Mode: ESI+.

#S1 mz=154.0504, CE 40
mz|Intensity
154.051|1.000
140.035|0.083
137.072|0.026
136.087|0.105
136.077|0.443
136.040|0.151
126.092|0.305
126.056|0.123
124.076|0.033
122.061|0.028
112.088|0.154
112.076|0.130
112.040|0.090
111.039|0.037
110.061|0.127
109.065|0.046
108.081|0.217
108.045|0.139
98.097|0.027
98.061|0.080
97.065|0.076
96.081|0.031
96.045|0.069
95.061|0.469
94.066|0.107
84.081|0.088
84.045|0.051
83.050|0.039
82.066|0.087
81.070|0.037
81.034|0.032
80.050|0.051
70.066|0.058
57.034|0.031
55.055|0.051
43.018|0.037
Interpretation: C7H8NO3+; most likely C7H7NO3 as [M+H]+. No structure assigned.

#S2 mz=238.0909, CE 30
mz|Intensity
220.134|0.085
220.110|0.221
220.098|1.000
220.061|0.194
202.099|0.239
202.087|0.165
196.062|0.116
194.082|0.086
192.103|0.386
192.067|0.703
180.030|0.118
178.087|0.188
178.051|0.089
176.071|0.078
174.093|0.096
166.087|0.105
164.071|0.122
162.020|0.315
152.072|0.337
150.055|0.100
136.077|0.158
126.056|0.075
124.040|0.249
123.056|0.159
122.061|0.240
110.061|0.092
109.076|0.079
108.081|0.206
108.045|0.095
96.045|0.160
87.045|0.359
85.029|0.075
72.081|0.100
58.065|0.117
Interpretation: Low-mass fragments fit 166.087 C9H12NO2+, 152.072 C8H10NO2+, 150.055 C8H8NO2+, 136.077 C8H10NO+, 126.056 C6H8NO2+, 124.040 C6H6NO2+, 122.061 C7H8NO+, 110.061 C6H8NO+, 108.081 C7H10N+, 108.045 C6H6NO+, 96.045 C5H6NO+, 87.045 C4H7O2+, 85.029 C4H5O2+, 72.081 C4H10N+, 58.065 C3H8N+. Possible markers: 136.077 (tyrosine immonium). No confident formula. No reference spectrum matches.

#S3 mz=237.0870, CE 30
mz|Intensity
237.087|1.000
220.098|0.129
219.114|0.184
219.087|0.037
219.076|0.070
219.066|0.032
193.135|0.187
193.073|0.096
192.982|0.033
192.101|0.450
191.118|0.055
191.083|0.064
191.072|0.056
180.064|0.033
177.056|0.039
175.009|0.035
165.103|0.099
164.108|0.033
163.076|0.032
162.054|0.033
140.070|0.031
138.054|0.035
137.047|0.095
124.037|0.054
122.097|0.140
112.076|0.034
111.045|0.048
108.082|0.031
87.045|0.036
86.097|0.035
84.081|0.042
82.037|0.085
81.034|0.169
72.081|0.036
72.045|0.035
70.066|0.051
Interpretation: Best ion formula, uncertain: C11H13N2O4+. The call may need more than this one scan.

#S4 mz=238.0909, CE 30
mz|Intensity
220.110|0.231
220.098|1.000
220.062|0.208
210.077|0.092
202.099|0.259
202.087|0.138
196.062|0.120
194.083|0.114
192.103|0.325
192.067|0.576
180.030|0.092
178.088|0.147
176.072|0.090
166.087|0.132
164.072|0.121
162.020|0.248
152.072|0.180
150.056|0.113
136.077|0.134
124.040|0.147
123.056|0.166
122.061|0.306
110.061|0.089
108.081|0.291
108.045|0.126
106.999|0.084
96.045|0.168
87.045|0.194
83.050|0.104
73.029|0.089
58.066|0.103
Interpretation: Low-mass fragments fit 166.087 C9H12NO2+, 152.072 C8H10NO2+, 136.077 C8H10NO+, 124.040 C6H6NO2+, 122.061 C7H8NO+, 110.061 C6H8NO+, 108.081 C7H10N+, 108.045 C6H6NO+, 96.045 C5H6NO+, 87.045 C4H7O2+, 83.050 C5H7O+, 73.029 C3H5O2+, 58.066 C3H8N+. No confident formula. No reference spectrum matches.

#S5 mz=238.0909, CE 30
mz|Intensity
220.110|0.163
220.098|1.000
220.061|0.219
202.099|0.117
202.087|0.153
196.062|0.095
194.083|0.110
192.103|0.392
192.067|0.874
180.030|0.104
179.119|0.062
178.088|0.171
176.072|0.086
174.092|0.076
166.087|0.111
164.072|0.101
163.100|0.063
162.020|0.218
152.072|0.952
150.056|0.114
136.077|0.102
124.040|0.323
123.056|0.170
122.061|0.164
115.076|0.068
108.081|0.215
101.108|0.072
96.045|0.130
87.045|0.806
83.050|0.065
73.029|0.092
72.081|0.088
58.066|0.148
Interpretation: Low-mass fragments fit 166.087 C9H12NO2+, 152.072 C8H10NO2+, 136.077 C8H10NO+, 124.040 C6H6NO2+, 122.061 C7H8NO+, 108.081 C7H10N+, 96.045 C5H6NO+, 87.045 C4H7O2+, 83.050 C5H7O+, 73.029 C3H5O2+, 72.081 C4H10N+, 58.066 C3H8N+. No confident formula. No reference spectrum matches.

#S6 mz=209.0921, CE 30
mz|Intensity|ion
209.093|1.000|precursor
194.070|0.060|
191.119|0.064|
191.091|0.192|
191.083|0.167|C10H11N2O2+ (H2O lost)
191.071|0.077|
181.135|0.037|
181.098|0.486|C9H13N2O2+ (CO lost)
173.080|0.055|
163.096|0.228|
163.088|0.230|C9H11N2O+ (CH2O2 lost)
163.077|0.084|
163.040|0.051|C9H7O3+ (CH6N2 lost)
150.080|0.145|C8H10N2O+•
149.080|0.041|
149.072|0.041|C8H9N2O+ (C2H4O2 lost)
149.060|0.070|C9H9O2+ (CH4N2O lost)
148.113|0.038|
145.066|0.047|
137.108|0.054|C8H13N2+ (C2O3 lost)
135.081|0.048|C9H11O+ (CH2N2O2 lost)
132.049|0.890|
125.072|0.040|C6H9N2O+ (C4H4O2 lost)
125.043|0.457|
124.040|0.365|C6H6NO2+ (C4H7NO lost)
123.092|0.404|C7H11N2+ (C3H2O3 lost)
123.064|0.081|
122.061|0.058|C7H8NO+ (C3H5NO2 lost)
121.065|0.058|C8H9O+ (C2H4N2O2 lost)
114.092|0.079|
100.076|0.039|C5H10NO+
87.045|0.322|C4H7O2+
84.081|0.064|C5H10N+
84.045|0.059|C4H6NO+
81.034|0.039|C5H5O+
70.066|0.295|C4H8N+
Interpretation: Ion formula C10H13N2O3+; adduct and structure open. (p = 0.91).

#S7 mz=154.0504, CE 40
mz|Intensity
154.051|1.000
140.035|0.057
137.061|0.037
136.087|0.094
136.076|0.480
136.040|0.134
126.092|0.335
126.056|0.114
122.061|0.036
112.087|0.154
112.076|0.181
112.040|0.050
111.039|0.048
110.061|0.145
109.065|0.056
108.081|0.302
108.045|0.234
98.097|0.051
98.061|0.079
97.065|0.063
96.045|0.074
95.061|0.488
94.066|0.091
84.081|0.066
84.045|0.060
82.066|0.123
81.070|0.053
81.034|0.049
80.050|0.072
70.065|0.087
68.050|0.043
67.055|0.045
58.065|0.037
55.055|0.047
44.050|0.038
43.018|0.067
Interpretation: C7H8NO3+; most likely C7H7NO3 as [M+H]+. No structure assigned.

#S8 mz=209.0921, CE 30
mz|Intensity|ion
209.094|1.000|precursor
194.070|0.055|
191.091|0.168|
191.083|0.167|C10H11N2O2+ (H2O lost)
191.071|0.067|
181.098|0.532|C9H13N2O2+ (CO lost)
177.056|0.044|
167.072|0.041|C9H11O3+ (CH2N2 lost)
164.071|0.037|C9H10NO2+ (CH3NO lost)
163.096|0.171|
163.088|0.194|C9H11N2O+ (CH2O2 lost)
163.077|0.082|
163.040|0.038|C9H7O3+ (CH6N2 lost)
162.093|0.041|
150.080|0.124|C8H10N2O+•
149.072|0.047|C8H9N2O+ (C2H4O2 lost)
149.061|0.077|C9H9O2+ (CH4N2O lost)
148.113|0.049|
137.108|0.086|C8H13N2+ (C2O3 lost)
135.081|0.037|C9H11O+ (CH2N2O2 lost)
132.048|0.916|
125.072|0.037|C6H9N2O+ (C4H4O2 lost)
125.043|0.322|
124.040|0.270|C6H6NO2+ (C4H7NO lost)
123.092|0.445|C7H11N2+ (C3H2O3 lost)
123.064|0.084|
122.061|0.047|C7H8NO+ (C3H5NO2 lost)
121.066|0.072|C8H9O+ (C2H4N2O2 lost)
114.092|0.086|
100.076|0.055|C5H10NO+
87.045|0.376|C4H7O2+
84.081|0.051|C5H10N+
84.045|0.059|C4H6NO+
70.066|0.334|C4H8N+
Interpretation: Ion formula C10H13N2O3+; adduct and structure open. (p = 0.91).

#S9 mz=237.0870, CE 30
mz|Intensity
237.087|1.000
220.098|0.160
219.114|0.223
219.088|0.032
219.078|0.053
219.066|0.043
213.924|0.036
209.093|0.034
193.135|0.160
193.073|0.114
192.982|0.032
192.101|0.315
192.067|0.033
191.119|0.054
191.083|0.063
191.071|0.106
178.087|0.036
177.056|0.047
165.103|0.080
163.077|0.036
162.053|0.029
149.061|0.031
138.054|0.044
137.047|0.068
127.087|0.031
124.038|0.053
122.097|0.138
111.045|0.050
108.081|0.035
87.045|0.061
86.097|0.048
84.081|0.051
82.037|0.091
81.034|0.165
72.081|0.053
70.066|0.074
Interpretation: Precursor loses H2O to 219.078, CO to 209.093, CH3NO to 192.067, CH2O2 to 191.083. Low-mass fragments fit 165.103 C9H13N2O+, 127.087 C6H11N2O+, 122.097 C8H12N+, 111.045 C6H7O2+, 108.081 C7H10N+, 87.045 C4H7O2+, 86.097 C5H12N+, 84.081 C5H10N+, 81.034 C5H5O+, 72.081 C4H10N+, 70.066 C4H8N+. Possible markers: 86.097 (leucine or isoleucine immonium), 84.081 (lysine or pipecolate immonium), 70.066 (proline immonium). No confident formula. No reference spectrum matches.

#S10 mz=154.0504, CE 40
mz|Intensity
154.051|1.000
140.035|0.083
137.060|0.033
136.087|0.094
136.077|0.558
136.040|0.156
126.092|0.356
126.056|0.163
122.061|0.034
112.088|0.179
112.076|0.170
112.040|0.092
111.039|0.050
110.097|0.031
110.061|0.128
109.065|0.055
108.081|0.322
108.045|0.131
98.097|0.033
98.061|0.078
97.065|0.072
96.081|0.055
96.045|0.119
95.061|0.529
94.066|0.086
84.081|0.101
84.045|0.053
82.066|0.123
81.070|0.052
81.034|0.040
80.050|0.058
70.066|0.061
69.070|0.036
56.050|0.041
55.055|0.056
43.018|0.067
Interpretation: C7H8NO3+; most likely C7H7NO3 as [M+H]+. No structure assigned.

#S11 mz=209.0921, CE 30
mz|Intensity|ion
209.093|1.000|precursor
194.070|0.092|C9H10N2O3+•
191.119|0.050|
191.091|0.280|
191.083|0.143|C10H11N2O2+ (H2O lost)
191.072|0.074|
181.135|0.035|
181.098|0.406|C9H13N2O2+ (CO lost)
173.080|0.093|
167.071|0.036|C9H11O3+ (CH2N2 lost)
163.096|0.310|
163.088|0.305|C9H11N2O+ (CH2O2 lost)
163.077|0.090|
163.040|0.038|C9H7O3+ (CH6N2 lost)
150.080|0.188|C8H10N2O+•
149.080|0.052|
149.072|0.062|C8H9N2O+ (C2H4O2 lost)
149.061|0.080|C9H9O2+ (CH4N2O lost)
148.113|0.038|
139.051|0.037|C6H7N2O2+ (C4H6O lost)
137.108|0.058|C8H13N2+ (C2O3 lost)
135.081|0.046|C9H11O+ (CH2N2O2 lost)
132.049|0.708|
125.043|0.580|
124.040|0.520|C6H6NO2+ (C4H7NO lost)
123.092|0.398|C7H11N2+ (C3H2O3 lost)
123.064|0.084|
122.061|0.064|C7H8NO+ (C3H5NO2 lost)
121.066|0.055|C8H9O+ (C2H4N2O2 lost)
114.092|0.083|
100.076|0.036|C5H10NO+
87.045|0.307|C4H7O2+
84.081|0.069|C5H10N+
84.045|0.067|C4H6NO+
71.050|0.038|C4H7O+
70.066|0.334|C4H8N+
Interpretation: C10H13N2O3+; most likely C10H12N2O3 as [M+H]+. No structure assigned. (p = 0.74).

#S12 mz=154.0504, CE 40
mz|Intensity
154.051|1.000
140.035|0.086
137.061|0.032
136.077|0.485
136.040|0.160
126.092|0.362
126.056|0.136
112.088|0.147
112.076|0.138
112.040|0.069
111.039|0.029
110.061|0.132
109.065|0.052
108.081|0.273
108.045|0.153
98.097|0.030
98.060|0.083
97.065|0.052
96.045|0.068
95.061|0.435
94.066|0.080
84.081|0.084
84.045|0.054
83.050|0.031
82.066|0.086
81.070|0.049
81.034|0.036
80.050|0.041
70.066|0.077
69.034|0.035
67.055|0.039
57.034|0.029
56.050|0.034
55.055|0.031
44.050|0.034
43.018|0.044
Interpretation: C7H8NO3+; most likely C7H7NO3 as [M+H]+. No structure assigned.

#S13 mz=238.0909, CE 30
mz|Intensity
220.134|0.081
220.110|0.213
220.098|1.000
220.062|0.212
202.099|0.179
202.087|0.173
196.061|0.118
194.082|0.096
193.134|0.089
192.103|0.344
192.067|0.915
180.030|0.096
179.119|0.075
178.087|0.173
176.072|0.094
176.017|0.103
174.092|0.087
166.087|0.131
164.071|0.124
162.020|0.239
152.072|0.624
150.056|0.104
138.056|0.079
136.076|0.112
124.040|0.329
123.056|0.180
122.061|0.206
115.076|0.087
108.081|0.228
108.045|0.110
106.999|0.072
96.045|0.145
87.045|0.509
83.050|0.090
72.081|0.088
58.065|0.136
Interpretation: Low-mass fragments fit 166.087 C9H12NO2+, 152.072 C8H10NO2+, 138.056 C7H8NO2+, 136.076 C8H10NO+, 124.040 C6H6NO2+, 122.061 C7H8NO+, 108.081 C7H10N+, 108.045 C6H6NO+, 96.045 C5H6NO+, 87.045 C4H7O2+, 83.050 C5H7O+, 72.081 C4H10N+, 58.065 C3H8N+. No confident formula. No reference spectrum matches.

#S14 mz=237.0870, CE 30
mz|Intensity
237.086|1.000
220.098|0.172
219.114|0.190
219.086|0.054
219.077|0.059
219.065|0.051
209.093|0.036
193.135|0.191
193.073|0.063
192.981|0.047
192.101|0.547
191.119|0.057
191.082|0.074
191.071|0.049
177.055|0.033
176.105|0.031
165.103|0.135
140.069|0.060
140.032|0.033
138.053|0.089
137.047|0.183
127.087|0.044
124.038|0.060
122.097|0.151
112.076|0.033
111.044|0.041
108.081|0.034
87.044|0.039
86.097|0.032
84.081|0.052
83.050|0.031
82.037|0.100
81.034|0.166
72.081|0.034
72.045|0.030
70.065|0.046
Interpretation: Best ion formula, uncertain: C11H13N2O4+. The call may need more than this one scan.

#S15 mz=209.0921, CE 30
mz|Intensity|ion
209.093|1.000|precursor
194.070|0.121|C9H10N2O3+•
191.119|0.047|
191.091|0.390|
191.082|0.161|C10H11N2O2+ (H2O lost)
191.072|0.069|
181.098|0.441|C9H13N2O2+ (CO lost)
181.066|0.039|
177.056|0.050|
173.080|0.092|
163.096|0.335|
163.088|0.380|C9H11N2O+ (CH2O2 lost)
163.077|0.111|
163.040|0.055|C9H7O3+ (CH6N2 lost)
162.093|0.038|
150.080|0.241|C8H10N2O+•
149.080|0.054|
149.072|0.078|C8H9N2O+ (C2H4O2 lost)
149.060|0.082|C9H9O2+ (CH4N2O lost)
139.051|0.046|C6H7N2O2+ (C4H6O lost)
137.108|0.058|C8H13N2+ (C2O3 lost)
135.045|0.042|C8H7O2+ (C2H6N2O lost)
132.049|0.483|
125.043|0.882|
124.040|0.775|C6H6NO2+ (C4H7NO lost)
123.092|0.302|C7H11N2+ (C3H2O3 lost)
123.064|0.067|
122.061|0.044|C7H8NO+ (C3H5NO2 lost)
121.065|0.056|C8H9O+ (C2H4N2O2 lost)
114.092|0.099|
100.076|0.043|C5H10NO+
87.045|0.254|C4H7O2+
84.081|0.064|C5H10N+
84.045|0.056|C4H6NO+
71.050|0.044|C4H7O+
70.066|0.320|C4H8N+
Interpretation: C10H13N2O3+; most likely C10H12N2O3 as [M+H]+. No structure assigned. (p = 0.75).

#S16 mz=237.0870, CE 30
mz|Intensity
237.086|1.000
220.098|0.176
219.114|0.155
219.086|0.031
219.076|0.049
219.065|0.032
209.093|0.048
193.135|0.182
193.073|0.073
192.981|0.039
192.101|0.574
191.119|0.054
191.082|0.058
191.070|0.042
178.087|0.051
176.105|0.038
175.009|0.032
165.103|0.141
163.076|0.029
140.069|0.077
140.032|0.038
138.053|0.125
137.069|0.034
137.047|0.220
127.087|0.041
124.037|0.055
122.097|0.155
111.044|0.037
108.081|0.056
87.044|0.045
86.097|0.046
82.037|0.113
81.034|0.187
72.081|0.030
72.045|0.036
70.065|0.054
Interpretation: Precursor loses CH2O2 to 191.082. Low-mass fragments fit 165.103 C9H13N2O+, 122.097 C8H12N+, 111.044 C6H7O2+, 108.081 C7H10N+, 87.044 C4H7O2+, 81.034 C5H5O+, 72.081 C4H10N+, 72.045 C3H6NO+, 70.065 C4H8N+. No confident formula. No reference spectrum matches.

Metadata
Acquired on: Thermo Orbitrap Exploris 480
Material: feces
Clinical group: healthy control
Extract: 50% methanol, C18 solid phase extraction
Run details: chromatography: Reversed phase; CORTECS UPLC T3 (50 x 2.1mm, 1.6um); sample source: Fecal sample; condition: Control
Title: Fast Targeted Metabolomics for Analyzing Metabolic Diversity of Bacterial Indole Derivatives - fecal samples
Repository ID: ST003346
